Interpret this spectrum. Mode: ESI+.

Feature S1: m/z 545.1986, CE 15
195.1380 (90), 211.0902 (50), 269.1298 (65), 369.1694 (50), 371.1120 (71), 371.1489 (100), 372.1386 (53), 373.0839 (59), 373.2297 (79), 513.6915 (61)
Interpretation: Best ion formula, uncertain: C26H34NaO11+. This scan alone may not settle the call. Retention time: 2.6 min.

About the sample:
Acquired on: Waters SYNAPT G2-S
